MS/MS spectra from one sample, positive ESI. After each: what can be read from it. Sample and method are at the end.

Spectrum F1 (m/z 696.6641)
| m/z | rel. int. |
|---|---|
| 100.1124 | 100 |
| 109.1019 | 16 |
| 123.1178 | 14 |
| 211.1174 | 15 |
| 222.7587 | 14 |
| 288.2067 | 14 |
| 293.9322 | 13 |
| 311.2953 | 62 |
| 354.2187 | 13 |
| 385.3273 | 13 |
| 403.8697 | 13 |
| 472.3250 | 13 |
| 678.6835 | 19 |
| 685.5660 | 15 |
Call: Best ion formula, uncertain: C47H86NO2+. RT = 73.8 min

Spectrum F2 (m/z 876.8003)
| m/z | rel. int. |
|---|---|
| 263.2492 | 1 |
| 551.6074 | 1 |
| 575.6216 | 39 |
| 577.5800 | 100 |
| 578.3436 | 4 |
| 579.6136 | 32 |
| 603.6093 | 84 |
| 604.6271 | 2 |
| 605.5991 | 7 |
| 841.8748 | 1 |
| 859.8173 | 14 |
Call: Composition C55H106NO6+; not identified further. Likely class: Glycerolipids. This scan alone may not settle the call. RT = 71.3 min

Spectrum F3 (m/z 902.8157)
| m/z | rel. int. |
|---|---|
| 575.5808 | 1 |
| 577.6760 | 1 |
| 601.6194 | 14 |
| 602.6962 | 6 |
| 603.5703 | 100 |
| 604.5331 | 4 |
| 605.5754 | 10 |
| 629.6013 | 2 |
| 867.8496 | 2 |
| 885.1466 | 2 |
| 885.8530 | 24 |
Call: Best ion formula, uncertain: C57H108NO6+. RT = 73.1 min

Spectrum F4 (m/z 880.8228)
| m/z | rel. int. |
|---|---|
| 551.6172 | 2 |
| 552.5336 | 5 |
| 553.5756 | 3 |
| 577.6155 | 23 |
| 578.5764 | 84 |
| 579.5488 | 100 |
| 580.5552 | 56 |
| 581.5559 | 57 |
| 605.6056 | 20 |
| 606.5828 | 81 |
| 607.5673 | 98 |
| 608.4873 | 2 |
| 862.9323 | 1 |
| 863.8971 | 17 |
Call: Composition C55H108NO6+; not identified further. What was isolated is the M+2 isotope of that ion. RT = 71.5 min

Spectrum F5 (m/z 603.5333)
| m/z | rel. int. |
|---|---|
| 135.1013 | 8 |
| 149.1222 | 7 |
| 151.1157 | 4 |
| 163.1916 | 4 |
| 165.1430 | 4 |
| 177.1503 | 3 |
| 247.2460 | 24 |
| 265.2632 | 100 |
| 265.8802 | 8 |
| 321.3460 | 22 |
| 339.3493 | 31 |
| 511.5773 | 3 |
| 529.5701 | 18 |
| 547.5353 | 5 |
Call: Best ion formula, uncertain: C39H71O4+. Much of the strong signal is not assigned to this ion. RT = 70.9 min

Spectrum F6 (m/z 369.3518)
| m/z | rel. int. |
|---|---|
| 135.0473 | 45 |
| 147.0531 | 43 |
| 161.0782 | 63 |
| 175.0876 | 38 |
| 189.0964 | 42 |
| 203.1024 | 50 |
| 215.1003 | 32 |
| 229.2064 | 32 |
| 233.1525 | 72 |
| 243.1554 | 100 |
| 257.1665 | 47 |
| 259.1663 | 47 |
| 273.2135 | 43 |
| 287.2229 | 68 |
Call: Composition C27H45+; not identified further. This scan alone may not settle the call. Much of the strong signal is not assigned to this ion. RT = 72.5 min

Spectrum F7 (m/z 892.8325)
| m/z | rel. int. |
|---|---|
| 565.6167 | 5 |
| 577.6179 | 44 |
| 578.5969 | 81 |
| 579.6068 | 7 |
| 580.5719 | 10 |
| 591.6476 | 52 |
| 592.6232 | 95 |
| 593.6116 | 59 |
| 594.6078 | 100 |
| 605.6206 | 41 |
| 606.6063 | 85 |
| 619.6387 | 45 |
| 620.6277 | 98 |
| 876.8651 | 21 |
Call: Composition C56H110NO6+; not identified further. This scan alone may not settle the call. RT = 71.9 min

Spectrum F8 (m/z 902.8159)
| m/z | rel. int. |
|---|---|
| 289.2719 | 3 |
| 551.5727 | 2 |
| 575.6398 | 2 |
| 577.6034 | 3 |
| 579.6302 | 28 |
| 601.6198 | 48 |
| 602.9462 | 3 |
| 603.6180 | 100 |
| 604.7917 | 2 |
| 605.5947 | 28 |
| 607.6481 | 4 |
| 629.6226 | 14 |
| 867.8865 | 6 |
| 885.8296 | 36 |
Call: Best ion formula, uncertain: C57H108NO6+. RT = 71.5 min

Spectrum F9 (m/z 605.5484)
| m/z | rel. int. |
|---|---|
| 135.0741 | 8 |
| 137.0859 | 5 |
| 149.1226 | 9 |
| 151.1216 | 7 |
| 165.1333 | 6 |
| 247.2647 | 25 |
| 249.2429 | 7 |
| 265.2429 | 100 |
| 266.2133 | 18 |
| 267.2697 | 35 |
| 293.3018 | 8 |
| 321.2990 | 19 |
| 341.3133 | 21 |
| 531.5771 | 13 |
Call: Composition C39H73O4+; not identified further. This scan alone may not settle the call. RT = 71.6 min

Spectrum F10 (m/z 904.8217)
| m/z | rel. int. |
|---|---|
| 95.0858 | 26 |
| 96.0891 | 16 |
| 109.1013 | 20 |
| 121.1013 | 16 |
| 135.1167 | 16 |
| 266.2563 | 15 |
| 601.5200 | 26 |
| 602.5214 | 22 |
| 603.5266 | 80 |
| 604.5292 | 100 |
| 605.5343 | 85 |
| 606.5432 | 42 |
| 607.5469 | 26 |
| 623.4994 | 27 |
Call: Low-mass fragments fit 135.1167 C10H15+, 121.1013 C9H13+, 109.1013 C8H13+, 95.0858 C7H11+. RT = 70.3 min

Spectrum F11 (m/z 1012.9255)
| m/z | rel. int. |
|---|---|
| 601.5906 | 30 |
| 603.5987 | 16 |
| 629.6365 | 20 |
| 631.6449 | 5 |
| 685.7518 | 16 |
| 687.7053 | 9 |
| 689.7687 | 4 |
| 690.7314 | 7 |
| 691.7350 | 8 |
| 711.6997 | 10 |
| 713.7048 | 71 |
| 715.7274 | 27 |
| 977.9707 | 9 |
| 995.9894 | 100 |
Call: Main product ions: 711.6997 C49H91O2+, 601.5906 C41H77O2+. Best ion formula, uncertain: C65H122NO6+. RT = 73.0 min

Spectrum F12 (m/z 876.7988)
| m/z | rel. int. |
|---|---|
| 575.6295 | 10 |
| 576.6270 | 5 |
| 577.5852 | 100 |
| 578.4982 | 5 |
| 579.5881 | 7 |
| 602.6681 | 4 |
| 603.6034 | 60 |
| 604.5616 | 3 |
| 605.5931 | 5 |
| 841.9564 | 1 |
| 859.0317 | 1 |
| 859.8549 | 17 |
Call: Composition C55H106NO6+; not identified further. This scan alone may not settle the call. Much of the strong signal is not assigned to this ion. RT = 73.0 min

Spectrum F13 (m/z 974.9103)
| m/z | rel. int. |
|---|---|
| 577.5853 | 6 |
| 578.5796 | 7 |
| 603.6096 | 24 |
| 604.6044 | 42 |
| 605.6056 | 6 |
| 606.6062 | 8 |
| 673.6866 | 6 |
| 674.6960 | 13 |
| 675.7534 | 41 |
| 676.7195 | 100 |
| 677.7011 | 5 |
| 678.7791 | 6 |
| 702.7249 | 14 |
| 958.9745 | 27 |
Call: Best ion formula, uncertain: C62H120NO6+. RT = 73.3 min

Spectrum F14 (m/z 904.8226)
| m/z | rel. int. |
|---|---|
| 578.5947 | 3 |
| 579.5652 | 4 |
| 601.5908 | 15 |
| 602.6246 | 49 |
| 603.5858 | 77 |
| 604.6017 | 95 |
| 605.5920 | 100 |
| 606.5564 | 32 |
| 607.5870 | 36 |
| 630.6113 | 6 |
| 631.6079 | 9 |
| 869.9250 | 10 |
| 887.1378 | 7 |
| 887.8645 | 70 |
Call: Best ion formula, uncertain: C57H108NO6+. What was isolated is the M+2 isotope of that ion. RT = 71.3 min

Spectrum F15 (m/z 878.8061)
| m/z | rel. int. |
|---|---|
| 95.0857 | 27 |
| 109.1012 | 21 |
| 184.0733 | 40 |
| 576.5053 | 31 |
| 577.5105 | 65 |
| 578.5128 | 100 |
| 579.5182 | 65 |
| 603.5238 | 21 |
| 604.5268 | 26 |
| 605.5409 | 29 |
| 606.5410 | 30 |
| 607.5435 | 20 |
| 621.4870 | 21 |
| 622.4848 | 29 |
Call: Low-mass fragments fit 109.1012 C8H13+, 95.0857 C7H11+. RT = 70.1 min

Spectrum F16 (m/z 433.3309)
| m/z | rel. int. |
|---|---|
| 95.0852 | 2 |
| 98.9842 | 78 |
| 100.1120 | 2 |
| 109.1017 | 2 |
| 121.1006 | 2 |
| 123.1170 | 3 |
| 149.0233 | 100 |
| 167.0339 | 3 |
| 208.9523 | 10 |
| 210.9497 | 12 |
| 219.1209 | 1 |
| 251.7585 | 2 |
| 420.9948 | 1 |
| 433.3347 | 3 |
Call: Best ion formula, uncertain: C27H45O4+. RT = 73.7 min.
Ranked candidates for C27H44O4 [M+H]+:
- 2-O-decyl 1-O-nonyl benzene-1,2-dicarboxylate, CCCCCCCCCCOC(=O)c1ccccc1C(=O)OCCCCCCCCC: 16%
- none of these: 84%

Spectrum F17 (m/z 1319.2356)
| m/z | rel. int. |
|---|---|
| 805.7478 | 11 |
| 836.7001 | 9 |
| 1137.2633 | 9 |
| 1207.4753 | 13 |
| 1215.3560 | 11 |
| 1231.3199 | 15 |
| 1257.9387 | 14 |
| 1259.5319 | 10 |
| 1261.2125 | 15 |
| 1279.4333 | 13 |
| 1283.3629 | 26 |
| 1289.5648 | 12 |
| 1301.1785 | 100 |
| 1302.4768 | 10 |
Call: Best ion formula, uncertain: C90H160NO4+. This ion alone may not settle the call. RT = 72.8 min

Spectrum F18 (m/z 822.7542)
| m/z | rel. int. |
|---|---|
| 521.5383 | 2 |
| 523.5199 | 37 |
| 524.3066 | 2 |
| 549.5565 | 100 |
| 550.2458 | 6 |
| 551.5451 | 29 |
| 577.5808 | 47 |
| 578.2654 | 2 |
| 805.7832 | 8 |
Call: Best ion formula, uncertain: C51H100NO6+. This scan alone may not settle the call. RT = 70.1 min

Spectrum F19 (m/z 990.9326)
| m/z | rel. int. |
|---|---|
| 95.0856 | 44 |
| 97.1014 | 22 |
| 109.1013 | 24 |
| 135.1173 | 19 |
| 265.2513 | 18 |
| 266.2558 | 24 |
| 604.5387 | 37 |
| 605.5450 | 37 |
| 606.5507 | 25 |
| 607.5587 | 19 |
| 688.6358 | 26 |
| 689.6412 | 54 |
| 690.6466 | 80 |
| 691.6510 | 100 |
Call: Low-mass fragments fit 135.1173 C10H15+, 109.1013 C8H13+, 97.1014 C7H13+, 95.0856 C7H11+. RT = 73.5 min

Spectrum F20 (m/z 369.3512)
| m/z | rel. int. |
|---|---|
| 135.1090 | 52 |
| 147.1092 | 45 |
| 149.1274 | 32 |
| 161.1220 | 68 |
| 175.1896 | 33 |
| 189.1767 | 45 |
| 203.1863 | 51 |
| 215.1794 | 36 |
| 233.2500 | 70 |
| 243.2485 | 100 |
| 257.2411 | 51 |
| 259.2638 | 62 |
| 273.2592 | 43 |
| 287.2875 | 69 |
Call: Composition C27H45+; not identified further. This scan alone may not settle the call. Much of the strong signal is not assigned to this ion. RT = 71.5 min

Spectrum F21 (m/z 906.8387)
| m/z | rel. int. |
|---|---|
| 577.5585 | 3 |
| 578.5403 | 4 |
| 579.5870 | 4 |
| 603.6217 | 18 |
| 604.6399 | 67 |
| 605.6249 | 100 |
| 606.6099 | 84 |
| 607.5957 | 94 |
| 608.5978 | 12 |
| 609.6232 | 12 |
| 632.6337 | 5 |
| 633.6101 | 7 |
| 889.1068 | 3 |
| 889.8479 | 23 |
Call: Best ion formula, uncertain: C57H110NO6+. What was isolated is the M+2 isotope of that ion. RT = 71.9 min

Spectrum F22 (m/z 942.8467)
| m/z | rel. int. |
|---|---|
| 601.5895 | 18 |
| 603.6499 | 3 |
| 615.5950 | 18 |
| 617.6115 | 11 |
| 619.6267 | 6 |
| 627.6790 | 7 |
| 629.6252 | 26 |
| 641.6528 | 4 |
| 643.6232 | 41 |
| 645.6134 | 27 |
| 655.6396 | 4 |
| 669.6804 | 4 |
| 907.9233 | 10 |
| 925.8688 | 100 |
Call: Assigned ions: 643.6232 C40H83O5+, 629.6252 C43H81O2+, 627.6790 C45H87+. Best ion formula, uncertain: C60H112NO6+. RT = 71.5 min

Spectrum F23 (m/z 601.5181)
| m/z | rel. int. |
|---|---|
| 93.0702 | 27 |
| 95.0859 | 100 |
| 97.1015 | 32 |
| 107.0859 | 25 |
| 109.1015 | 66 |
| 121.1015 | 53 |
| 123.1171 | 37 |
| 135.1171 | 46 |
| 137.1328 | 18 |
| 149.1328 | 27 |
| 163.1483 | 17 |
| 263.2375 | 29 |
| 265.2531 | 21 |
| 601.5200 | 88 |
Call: Best ion formula, uncertain: C39H69O4+. RT = 70.3 min

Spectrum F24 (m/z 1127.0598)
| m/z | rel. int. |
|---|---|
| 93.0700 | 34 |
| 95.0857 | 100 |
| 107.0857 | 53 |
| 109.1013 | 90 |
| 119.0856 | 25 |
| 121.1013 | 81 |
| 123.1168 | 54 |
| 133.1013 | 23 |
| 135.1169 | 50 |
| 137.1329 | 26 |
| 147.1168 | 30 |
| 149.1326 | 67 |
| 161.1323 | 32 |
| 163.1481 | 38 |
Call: Main product ions: 149.1326 C11H17+, 123.1168 C9H15+, 121.1013 C9H13+, 109.1013 C8H13+, 107.0857 C8H11+, 95.0857 C7H11+. Best ion formula, uncertain: C80H136NO+. RT = 73.4 min.
Ranked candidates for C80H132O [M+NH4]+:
- Dolichol-16, CC(C)=CCCC(C)=CCCC(C)=CCCC(C)=CCCC(C)=CCCC(C)=CCCC(C)=CCCC(C)=CCCC(C)=CCCC(C)=CCCC(C)=CCCC(C)=CCCC(C)=CCCC(C)=CCCC(C)=CCCC(C)CCO: 29%
- none of these: 71%

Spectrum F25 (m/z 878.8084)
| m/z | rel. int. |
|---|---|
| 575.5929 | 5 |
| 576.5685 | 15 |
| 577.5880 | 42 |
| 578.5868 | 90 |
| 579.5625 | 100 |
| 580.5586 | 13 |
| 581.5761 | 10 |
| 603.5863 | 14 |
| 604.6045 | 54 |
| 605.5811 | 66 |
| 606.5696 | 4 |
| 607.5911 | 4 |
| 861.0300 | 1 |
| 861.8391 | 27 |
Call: Best ion formula, uncertain: C55H106NO6+. What was isolated is the M+2 isotope of that ion. RT = 71.1 min

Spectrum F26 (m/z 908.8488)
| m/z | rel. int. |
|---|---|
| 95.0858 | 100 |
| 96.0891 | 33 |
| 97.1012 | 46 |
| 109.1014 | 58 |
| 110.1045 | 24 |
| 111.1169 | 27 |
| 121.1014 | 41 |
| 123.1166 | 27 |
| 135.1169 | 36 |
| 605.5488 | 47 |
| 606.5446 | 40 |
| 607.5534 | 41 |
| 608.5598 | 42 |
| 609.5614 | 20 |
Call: Low-mass fragments fit 135.1169 C10H15+, 123.1166 C9H15+, 121.1014 C9H13+, 111.1169 C8H15+, 109.1014 C8H13+, 97.1012 C7H13+, 95.0858 C7H11+. RT = 71.7 min

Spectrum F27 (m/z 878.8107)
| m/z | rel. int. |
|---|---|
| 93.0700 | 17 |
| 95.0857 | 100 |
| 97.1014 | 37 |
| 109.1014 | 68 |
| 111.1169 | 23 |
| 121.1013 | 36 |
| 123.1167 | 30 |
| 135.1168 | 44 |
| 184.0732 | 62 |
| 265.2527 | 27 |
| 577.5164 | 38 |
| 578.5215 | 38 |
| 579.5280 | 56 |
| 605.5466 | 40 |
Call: Low-mass fragments fit 135.1168 C10H15+, 123.1167 C9H15+, 121.1013 C9H13+, 111.1169 C8H15+, 109.1014 C8H13+, 97.1014 C7H13+, 95.0857 C7H11+, 93.0700 C7H9+. RT = 73.7 min

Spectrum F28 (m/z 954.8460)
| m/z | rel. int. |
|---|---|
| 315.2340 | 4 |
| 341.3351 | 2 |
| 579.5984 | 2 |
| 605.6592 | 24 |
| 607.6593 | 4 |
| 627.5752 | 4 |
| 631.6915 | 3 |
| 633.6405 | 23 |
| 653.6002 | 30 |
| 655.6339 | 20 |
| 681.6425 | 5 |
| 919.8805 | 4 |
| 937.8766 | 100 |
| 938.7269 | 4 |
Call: Best ion formula, uncertain: C61H112NO6+. This scan alone may not settle the call. Much of the strong signal is not assigned to this ion. RT = 71.6 min

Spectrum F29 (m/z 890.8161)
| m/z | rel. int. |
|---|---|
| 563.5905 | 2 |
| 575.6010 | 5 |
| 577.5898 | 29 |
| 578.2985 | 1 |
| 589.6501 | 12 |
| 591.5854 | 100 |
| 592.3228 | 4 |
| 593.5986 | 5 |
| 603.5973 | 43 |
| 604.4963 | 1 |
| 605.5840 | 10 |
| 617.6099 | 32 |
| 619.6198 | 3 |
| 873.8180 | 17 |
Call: Best ion formula, uncertain: C56H108NO6+. RT = 71.3 min

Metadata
Sample origin: Mus musculus
Acquired on: LTQ Orbitrap Velos Pro
Material: lung
Time: 4 days
Method: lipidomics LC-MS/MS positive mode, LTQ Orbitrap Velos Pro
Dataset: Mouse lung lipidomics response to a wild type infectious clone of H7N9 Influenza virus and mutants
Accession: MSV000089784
